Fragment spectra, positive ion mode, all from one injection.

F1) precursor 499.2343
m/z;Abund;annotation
499.2326;1.00;C28H35O8+ precursor
453.2237;0.41;C27H33O6+
285.1470;0.18;C18H21O3+
237.1088;0.14;
236.1344;0.16;
235.1334;0.83;C14H19O3+
207.1013;0.16;C12H15O3+
207.0633;0.20;C11H11O4+
203.1070;0.50;C13H15O2+
195.0978;0.14;
181.0839;0.21;
139.0385;0.73;C7H7O3+
123.0797;0.21;
123.0429;0.18;
Interpretation: Best ion formula, uncertain: C28H35O8+. Observed at 4.4 min.

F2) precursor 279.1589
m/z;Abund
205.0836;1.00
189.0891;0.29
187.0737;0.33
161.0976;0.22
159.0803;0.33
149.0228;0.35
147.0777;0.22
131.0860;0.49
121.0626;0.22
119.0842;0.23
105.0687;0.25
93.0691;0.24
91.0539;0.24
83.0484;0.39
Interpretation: Likely formula C16H22O4 ([M+H]+, ion C16H23O4+). Observed at 3.6 min.

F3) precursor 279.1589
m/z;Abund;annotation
212.1049;0.88;C11H16O4+•
189.0900;0.27;C12H13O2+
173.0957;0.20;C12H13O+
171.0796;0.51;
161.0954;0.32;C11H13O+
156.0413;1.00;C7H8O4+•
145.1005;0.19;C11H13+
143.0853;0.28;C11H11+
133.1011;0.19;C10H13+
128.0587;0.22;
128.0460;0.26;
119.0854;0.20;C9H11+
105.0696;0.19;C8H9+
91.0551;0.20;C7H7+
Interpretation: Likely formula C16H22O4 ([M+H]+, ion C16H23O4+). Observed at 3.5 min.

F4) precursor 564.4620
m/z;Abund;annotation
544.4359;0.04;
530.4487;0.10;
529.4443;0.38;
528.4412;1.00;C34H58NO3+
527.4297;0.15;
526.4262;0.42;
380.2821;0.03;
378.2688;0.03;
291.2517;0.07;
290.2482;0.37;C19H32NO+
151.1474;0.03;
123.0995;0.09;
122.0955;0.74;C8H12N+
95.0838;0.05;
Interpretation: Best ion formula, uncertain: C34H62NO5+. Observed at 5.1 min.
Possible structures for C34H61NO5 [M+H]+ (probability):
  CCCCCCCC(O)CCCCCCC(C(=O)O)C(O)CCC1(O)CCCC1Cc1cc(CCC(C)C)c[nH]1, p=8%
  CCCCCCCC(O)CCCCCCC(C(=O)O)C(O)CCC1(O)CCCC1CC1=NC=C(CCC(C)C)C1, p=4%
  something else, p=88%

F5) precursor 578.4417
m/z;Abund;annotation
575.3924;0.09;
562.2855;0.09;
561.2817;0.24;
501.4144;0.47;
500.4099;1.00;C32H54NO3+
483.4065;0.12;
482.4006;0.32;C32H52NO2+
166.0856;0.42;C9H12NO2+
151.1469;0.09;C11H19+
122.0959;0.24;C8H12N+
121.1003;0.15;C9H13+
109.1007;0.08;C8H13+
97.0640;0.13;C6H9O+
95.0849;0.10;C7H11+
Interpretation: Best ion formula, uncertain: C34H60NO6+. Observed at 4.8 min.

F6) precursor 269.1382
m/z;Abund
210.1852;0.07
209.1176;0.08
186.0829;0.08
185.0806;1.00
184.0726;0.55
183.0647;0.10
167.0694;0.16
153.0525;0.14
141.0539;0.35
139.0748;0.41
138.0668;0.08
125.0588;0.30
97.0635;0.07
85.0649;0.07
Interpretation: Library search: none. Candidate ion formulas, none certain: C14H21O5+ (score 0.75, explains 85%). Assuming C14H21O5+: fragments: 209.1176 C12H17O3+, 185.0806 C9H13O4+, 183.0647 C9H11O4+, 167.0694 C9H11O3+, 141.0539 C7H9O3+, 139.0748 C8H11O2+, 125.0588 C7H9O2+, 97.0635 C6H9O+, 85.0649 C5H9O+. Observed at 3.3 min.

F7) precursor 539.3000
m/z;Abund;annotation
521.2901;0.60;C32H41O6+
503.2815;1.00;C32H39O5+
419.1844;0.29;
367.1866;0.48;
366.1827;0.75;C23H26O4+•
365.1756;0.36;C23H25O4+
363.1954;0.38;C24H27O3+
351.1588;0.57;C22H23O4+
329.1506;0.32;
237.1243;0.29;
223.1090;0.30;
211.1120;0.27;C15H15O+
203.1064;0.30;C13H15O2+
195.1151;0.27;C15H15+
Interpretation: Best ion formula, uncertain: C32H43O7+. Observed at 4.3 min.

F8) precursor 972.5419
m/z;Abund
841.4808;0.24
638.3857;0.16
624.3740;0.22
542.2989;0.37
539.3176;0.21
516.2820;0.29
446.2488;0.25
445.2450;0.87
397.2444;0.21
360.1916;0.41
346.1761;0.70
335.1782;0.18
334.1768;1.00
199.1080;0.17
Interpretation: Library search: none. Formula: undetermined. Observed at 5.2 min.

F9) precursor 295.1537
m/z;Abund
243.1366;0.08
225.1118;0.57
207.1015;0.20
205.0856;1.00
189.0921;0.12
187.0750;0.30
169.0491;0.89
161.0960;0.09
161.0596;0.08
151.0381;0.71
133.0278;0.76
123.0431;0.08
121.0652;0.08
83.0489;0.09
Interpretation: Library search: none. Candidate ion formulas, none certain: C16H23O5+ (score 0.71, explains 84%). Top candidate: [M+H]+ of C16H22O5. Assuming C16H23O5+: peaks explained: 225.1118 C12H17O4+, 207.1015 C12H15O3+, 205.0856 C12H13O3+, 169.0491 C8H9O4+, 161.0960 C11H13O+, 161.0596 C10H9O2+, 151.0381 C8H7O3+, 133.0278 C8H5O2+, 121.0652 C8H9O+, 83.0489 C5H7O+. Observed at 3.0 min.

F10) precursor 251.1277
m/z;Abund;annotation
251.1273;0.27;C14H19O4+ precursor
208.1087;0.19;C12H16O3+•
193.0856;0.11;C11H13O3+
181.0859;0.26;C10H13O3+
175.0746;0.12;C11H11O2+
168.0775;1.00;C9H12O3+•
167.0699;0.84;C9H11O3+
159.0799;0.37;C11H11O+
153.0544;0.13;C8H9O3+
139.0747;0.85;C8H11O2+
131.0850;0.16;C10H11+
125.0586;0.13;C7H9O2+
111.0798;0.39;C7H11O+
91.0539;0.11;C7H7+
Interpretation: Likely formula C14H18O4 ([M+H]+, ion C14H19O4+). Observed at 3.6 min.

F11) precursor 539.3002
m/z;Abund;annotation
539.2996;1.00;C32H43O7+ precursor
521.2856;0.41;C32H41O6+
349.1452;0.34;C22H21O4+
301.1253;0.31;C14H21O7+
285.1252;0.33;C21H17O+
277.1219;0.42;C19H17O2+
275.1434;0.31;C20H19O+
273.1275;0.40;C20H17O+
265.1216;0.31;C18H17O2+
261.1284;0.42;C19H17O+
249.1263;0.40;C18H17O+
223.1107;0.34;C16H15O+
189.0895;0.31;C12H13O2+
147.0794;0.34;C10H11O+
Interpretation: Best ion formula, uncertain: C32H43O7+. Observed at 4.8 min.

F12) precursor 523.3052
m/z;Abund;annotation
523.3063;0.70;C32H43O6+ precursor
521.2883;1.00;
327.1948;0.40;C21H27O3+
263.1420;0.31;C19H19O+
251.1409;0.31;C18H19O+
235.1132;0.31;
225.1275;0.31;C16H17O+
223.1118;0.40;C16H15O+
211.1116;0.38;C15H15O+
197.0959;0.33;C14H13O+
195.1154;0.34;C15H15+
185.0944;0.30;C13H13O+
159.0800;0.41;C11H11O+
157.1003;0.31;C12H13+
Interpretation: Best ion formula, uncertain: C32H43O6+. Observed at 4.8 min.

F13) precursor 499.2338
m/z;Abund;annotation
499.2339;0.20;C28H35O8+ precursor
453.2282;0.09;C27H33O6+
265.1085;0.19;C14H17O5+
247.0956;0.06;C14H15O4+
236.1378;0.10;
235.1324;1.00;C14H19O3+
207.1381;0.06;C13H19O2+
207.1054;0.06;
203.1053;0.12;C13H15O2+
181.0824;0.08;
179.1041;0.05;
159.1160;0.05;C12H15+
139.0383;0.23;C7H7O3+
123.0791;0.05;
Interpretation: Likely formula C28H34O8 ([M+H]+, ion C28H35O8+). Observed at 4.5 min.

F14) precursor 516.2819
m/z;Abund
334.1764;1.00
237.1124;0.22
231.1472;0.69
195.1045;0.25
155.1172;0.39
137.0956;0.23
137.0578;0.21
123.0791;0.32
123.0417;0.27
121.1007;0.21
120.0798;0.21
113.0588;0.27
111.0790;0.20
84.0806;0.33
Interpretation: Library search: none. Formula: undetermined. By mass alone: 121.1007 C9H13+, 84.0806 C5H10N+. Possible markers: 84.0806 (lysine or pipecolate immonium). Observed at 5.3 min.

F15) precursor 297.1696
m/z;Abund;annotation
297.1704;0.22;C16H25O5+ precursor
211.0965;1.00;C11H15O4+
193.0847;0.34;C11H13O3+
171.0655;0.19;C8H11O4+
165.0908;0.29;C10H13O2+
153.0540;0.49;C8H9O3+
151.0382;0.16;C8H7O3+
147.0797;0.40;C10H11O+
139.0383;0.61;C7H7O3+
123.0435;0.19;
121.0277;0.52;C7H5O2+
119.0847;0.22;C9H11+
107.0480;0.17;C7H7O+
95.0480;0.16;C6H7O+
Interpretation: Likely formula C16H24O5 ([M+H]+, ion C16H25O5+). Observed at 3.4 min.
Possible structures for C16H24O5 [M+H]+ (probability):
  Trichodermaketone E, CCCCCCC1OC2C3=C(CCC(O)C3=O)OC2C1O, p=6%
  C=CCOCC=CC1OC(C)(C)OC1C=CC(=O)OCC, p=4%
  something else, p=90%

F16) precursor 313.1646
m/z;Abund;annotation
225.1126;0.87;C12H17O4+
221.0808;0.33;
207.1033;0.21;
205.0851;0.17;
193.0864;0.22;C11H13O3+
169.0491;1.00;C8H9O4+
167.0324;0.34;C8H7O4+
151.0389;0.75;C8H7O3+
149.0591;0.26;C9H9O2+
149.0223;0.30;C8H5O3+
123.0792;0.25;
123.0424;0.32;
105.0323;0.24;C7H5O+
83.0482;0.28;C5H7O+
Interpretation: Likely formula C16H24O6 ([M+H]+, ion C16H25O6+). Observed at 2.6 min.

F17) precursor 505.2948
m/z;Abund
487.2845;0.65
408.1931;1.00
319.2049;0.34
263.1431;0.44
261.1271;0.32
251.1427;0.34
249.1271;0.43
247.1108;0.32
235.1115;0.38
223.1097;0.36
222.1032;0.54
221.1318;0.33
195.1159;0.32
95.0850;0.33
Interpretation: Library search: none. Candidate ion formulas, none certain: C32H41O5+ (score 0.81, explains 100%). Assuming C32H41O5+: assigned ions: 487.2845 C32H39O4+, 319.2049 C23H27O+, 263.1431 C19H19O+, 261.1271 C19H17O+, 251.1427 C18H19O+, 249.1271 C18H17O+, 247.1108 C18H15O+, 235.1115 C17H15O+, 223.1097 C16H15O+, 221.1318 C17H17+, 195.1159 C15H15+, 95.0850 C7H11+. Neutral losses: H2O to 487.2845. Observed at 4.8 min.

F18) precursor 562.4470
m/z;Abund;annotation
529.4471;0.20;
528.4396;0.74;
527.4285;0.40;
526.4252;1.00;C34H56NO3+
510.4317;0.12;
347.2215;0.08;C21H31O4+
309.1664;0.06;
290.2475;0.16;C19H32NO+
223.0932;0.06;
209.0791;0.10;C11H13O4+
164.0749;0.07;
137.0965;0.06;C9H13O+
123.0776;0.09;
122.0965;0.35;C8H12N+
Interpretation: Best ion formula, uncertain: C34H60NO5+. Observed at 5.1 min.

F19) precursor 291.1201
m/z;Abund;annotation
291.1208;0.78;C14H20NaO5+ precursor
219.0646;0.11;
203.0694;0.09;C12H11O3+
175.0753;0.09;C11H11O2+
173.0592;0.09;C11H9O2+
159.0805;0.15;C11H11O+
149.0572;0.08;C7H10NaO2+
139.0728;0.09;C6H12NaO2+
133.0635;0.14;C9H9O+
123.0817;0.15;
121.0627;1.00;C6H10NaO+
119.0847;0.11;C9H11+
97.0638;0.12;C6H9O+
95.0848;0.10;C7H11+
Interpretation: Best ion formula, uncertain: C14H20NaO5+. Observed at 3.1 min.

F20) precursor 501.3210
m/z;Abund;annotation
483.3097;0.15;C30H43O5+
388.2556;0.17;
387.2527;0.57;C24H35O4+
386.2406;0.25;
385.2374;1.00;C24H33O4+
367.2266;0.11;C24H31O3+
358.2106;0.13;
357.2064;0.37;C22H29O4+
339.1960;0.12;C22H27O3+
323.2374;0.10;C23H31O+
321.2202;0.11;C23H29O+
321.1844;0.11;
251.1286;0.14;C14H19O4+
187.1111;0.12;C13H15O+
Interpretation: Best ion formula, uncertain: C30H45O6+. Observed at 4.1 min.

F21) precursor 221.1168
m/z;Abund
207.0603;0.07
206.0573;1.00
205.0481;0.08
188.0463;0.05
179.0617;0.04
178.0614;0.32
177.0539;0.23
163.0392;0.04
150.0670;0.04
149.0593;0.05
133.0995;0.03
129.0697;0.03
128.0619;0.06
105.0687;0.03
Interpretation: Likely formula C13H16O3 ([M+H]+, ion C13H17O3+). Observed at 4.3 min.

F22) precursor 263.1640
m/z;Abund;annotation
157.1007;0.31;C12H13+
147.0804;0.30;C10H11O+
145.1004;0.43;C11H13+
143.0852;0.69;C11H11+
142.0765;0.30;C11H10+•
131.0847;0.60;C10H11+
129.0680;0.43;
128.0607;0.45;C10H8+•
121.0643;0.32;C8H9O+
119.0849;0.53;C9H11+
105.0692;1.00;C8H9+
95.0849;0.31;C7H11+
93.0693;0.66;C7H9+
91.0537;0.68;C7H7+
Interpretation: Tentatively CC1CCCC=CC2CC(O)CC2C(O)C=CC(=O)O1 (C16H24O4, [M+H-H2O]+). Observed at 4.0 min.
Possible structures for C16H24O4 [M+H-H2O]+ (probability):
  CC1CCCC=CC2CC(O)CC2C(O)C=CC(=O)O1, p=66%
  something else, p=34%

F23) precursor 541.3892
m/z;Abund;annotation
250.2240;0.16;
249.2211;1.00;C17H29O+
173.1328;0.14;C13H17+
171.1157;0.19;C13H15+
161.1314;0.19;C12H17+
157.1015;0.15;C12H13+
145.1009;0.20;C11H13+
137.0954;0.19;C9H13O+
133.1000;0.14;C10H13+
131.0850;0.19;C10H11+
121.0997;0.19;C9H13+
119.0856;0.15;C9H11+
109.1005;0.15;C8H13+
107.0858;0.15;C8H11+
Interpretation: Best ion formula, uncertain: C34H53O5+. Observed at 4.7 min.
Possible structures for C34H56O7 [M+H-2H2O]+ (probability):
  Phomenolactone, CCC(C)CC(C)CC(C)C=C(C=C(C)C(O)C(C)C=CC(O)CC=CC(O)CC=CC1CC(O)CC(=O)O1)CO, p=14%
  something else, p=86%

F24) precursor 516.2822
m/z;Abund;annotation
335.1804;0.29;
334.1782;1.00;C22H24NO2+
260.1492;0.15;
259.1434;0.35;C15H19N2O2+
255.1178;0.11;C20H15+
232.1519;0.21;
231.1478;0.60;C14H19N2O+
223.1031;0.27;C6H15N4O5+
183.1131;0.15;C9H15N2O2+
181.0832;0.15;C8H11N3O2+•
155.1162;0.26;
151.0773;0.14;
123.0400;0.11;
84.0803;0.37;C5H10N+
Interpretation: Likely formula C26H37N5O6 ([M+H]+, ion C26H38N5O6+). Observed at 5.3 min.

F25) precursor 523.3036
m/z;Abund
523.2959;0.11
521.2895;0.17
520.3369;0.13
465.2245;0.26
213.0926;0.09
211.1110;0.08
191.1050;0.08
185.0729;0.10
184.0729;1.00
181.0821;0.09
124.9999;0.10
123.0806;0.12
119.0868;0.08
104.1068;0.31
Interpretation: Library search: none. Formula: undetermined. By mass alone: 104.1068 C5H14NO+. Possible markers: 104.1068 (choline). Observed at 4.9 min.

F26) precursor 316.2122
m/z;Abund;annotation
316.2110;0.05;C16H30NO5+ precursor
259.1331;0.03;
171.1242;0.03;
170.1172;0.04;
161.1326;0.03;
149.0589;0.20;C9H9O2+
128.1062;0.07;C7H14NO+
123.1159;0.31;C9H15+
115.0393;0.07;C5H7O3+
105.0329;0.10;C7H5O+
103.0948;0.04;
102.0911;1.00;C5H12NO+
84.0798;0.09;C5H10N+
81.0717;0.04;
Interpretation: Likely formula C16H29NO5 ([M+H]+, ion C16H30NO5+). Observed at 2.3 min.
Possible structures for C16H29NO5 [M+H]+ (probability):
  COC(=O)CCC(=O)OCCN1C(C)(C)CC(O)CC1(C)C, p=21%
  COC(=O)CCC(=O)OC1CC(C)(C)N(CCO)C(C)(C)C1 (in silico), p=6%
  something else, p=73%

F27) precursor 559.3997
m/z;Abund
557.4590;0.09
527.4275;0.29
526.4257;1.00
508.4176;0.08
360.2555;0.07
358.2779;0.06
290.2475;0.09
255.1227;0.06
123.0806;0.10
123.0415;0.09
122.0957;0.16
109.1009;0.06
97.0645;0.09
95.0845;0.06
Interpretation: Best ion formula, uncertain: C34H55O6+. A better scan would help confirm this. Much of the strong signal is not assigned to this ion. Observed at 5.0 min.

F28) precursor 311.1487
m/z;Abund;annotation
251.1286;0.20;C14H19O4+
210.1222;0.19;
209.1168;1.00;C12H17O3+
208.1072;0.17;
191.1079;0.13;
181.0847;0.16;C10H13O3+
163.0743;0.12;C10H11O2+
155.0700;0.09;C8H11O3+
139.0391;0.27;C7H7O3+
123.0787;0.12;
109.0992;0.12;
107.0842;0.18;C8H11+
105.0704;0.12;C8H9+
83.0493;0.28;C5H7O+
Interpretation: Likely formula C16H22O6 ([M+H]+, ion C16H23O6+). Observed at 3.7 min.

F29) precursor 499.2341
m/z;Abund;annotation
499.2329;0.18;C28H35O8+ precursor
453.2235;0.04;C27H33O6+
265.1077;0.14;C14H17O5+
247.0947;0.03;
236.1363;0.17;
235.1326;1.00;C14H19O3+
207.1371;0.04;C13H19O2+
203.1065;0.10;C13H15O2+
185.0944;0.03;
181.0850;0.03;
175.1111;0.05;C12H15O+
159.1158;0.03;
157.1005;0.03;
139.0384;0.13;C7H7O3+
Interpretation: Likely formula C28H34O8 ([M+H]+, ion C28H35O8+). Observed at 4.3 min.

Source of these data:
Organism or sample type: Westerdykella centenaria
Instrument: impact HD
Preparation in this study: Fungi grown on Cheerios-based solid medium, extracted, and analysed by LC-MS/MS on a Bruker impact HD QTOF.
Medium: Cheerios-based medium
Material: fungal culture extract
Data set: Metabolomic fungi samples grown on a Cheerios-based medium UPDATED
